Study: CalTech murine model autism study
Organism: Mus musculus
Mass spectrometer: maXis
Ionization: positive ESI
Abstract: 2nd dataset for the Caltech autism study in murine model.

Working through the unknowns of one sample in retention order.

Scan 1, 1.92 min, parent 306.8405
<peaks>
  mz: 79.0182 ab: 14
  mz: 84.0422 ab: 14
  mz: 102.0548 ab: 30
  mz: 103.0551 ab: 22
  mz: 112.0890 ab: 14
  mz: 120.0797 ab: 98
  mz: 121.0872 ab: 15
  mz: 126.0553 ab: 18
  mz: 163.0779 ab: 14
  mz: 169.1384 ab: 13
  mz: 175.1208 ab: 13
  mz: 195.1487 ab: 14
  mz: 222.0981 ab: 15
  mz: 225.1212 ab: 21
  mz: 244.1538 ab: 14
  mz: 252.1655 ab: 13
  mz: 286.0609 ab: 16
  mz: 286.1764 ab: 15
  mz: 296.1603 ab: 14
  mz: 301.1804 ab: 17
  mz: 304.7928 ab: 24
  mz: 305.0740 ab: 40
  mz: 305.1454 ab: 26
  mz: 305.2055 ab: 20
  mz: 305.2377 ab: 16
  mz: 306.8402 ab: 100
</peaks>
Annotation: Small ions: 103.0551 C8H7+, 102.0548 C4H8NO2+, 79.0182 C5H3O+. No confident formula. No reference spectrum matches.

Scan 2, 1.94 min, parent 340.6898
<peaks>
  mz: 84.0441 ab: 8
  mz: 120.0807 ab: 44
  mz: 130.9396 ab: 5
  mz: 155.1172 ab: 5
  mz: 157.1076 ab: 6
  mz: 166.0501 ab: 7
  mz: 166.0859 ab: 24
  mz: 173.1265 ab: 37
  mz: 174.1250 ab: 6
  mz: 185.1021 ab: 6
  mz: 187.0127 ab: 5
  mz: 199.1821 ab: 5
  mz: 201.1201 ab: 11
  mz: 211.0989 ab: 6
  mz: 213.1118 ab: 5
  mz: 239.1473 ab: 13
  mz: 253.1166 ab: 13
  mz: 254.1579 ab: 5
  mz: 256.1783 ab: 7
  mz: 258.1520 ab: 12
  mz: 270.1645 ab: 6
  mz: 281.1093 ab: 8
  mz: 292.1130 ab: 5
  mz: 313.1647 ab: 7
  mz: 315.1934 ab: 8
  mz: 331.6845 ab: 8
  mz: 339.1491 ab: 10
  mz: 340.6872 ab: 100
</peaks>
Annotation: Small ions: 120.0807 C8H10N+, 84.0441 C4H6NO+. No confident formula. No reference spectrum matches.

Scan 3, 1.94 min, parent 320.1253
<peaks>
  mz: 84.0441 ab: 6 annotation: C4H6NO+
  mz: 110.0709 ab: 10 annotation: C5H8N3+
  mz: 114.0548 ab: 8 annotation: C5H8NO2+
  mz: 117.0535 ab: 6 annotation: C5H9O3+
  mz: 120.0787 ab: 9
  mz: 121.0738 ab: 7
  mz: 135.0266 ab: 7
  mz: 144.0800 ab: 10 annotation: C10H10N+
  mz: 146.0606 ab: 20 annotation: C9H8NO+
  mz: 159.0922 ab: 12 annotation: C10H11N2+
  mz: 160.0427 ab: 8
  mz: 170.0628 ab: 8
  mz: 172.0377 ab: 7 annotation: C10H6NO2+
  mz: 187.0728 ab: 8
  mz: 188.0688 ab: 82 annotation: C11H10NO2+
  mz: 205.0944 ab: 19
  mz: 222.1055 ab: 10
  mz: 240.7825 ab: 7
  mz: 274.1158 ab: 13 annotation: C14H16N3O3+
  mz: 286.1117 ab: 6
  mz: 286.1471 ab: 8
  mz: 295.1384 ab: 6
  mz: 298.0815 ab: 7
  mz: 303.7712 ab: 6
  mz: 313.6765 ab: 7
  mz: 318.1049 ab: 7
  mz: 318.1588 ab: 15
  mz: 320.1214 ab: 100 annotation: C15H18N3O5+ precursor
</peaks>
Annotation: Tentative composition C15H18N3O5+.
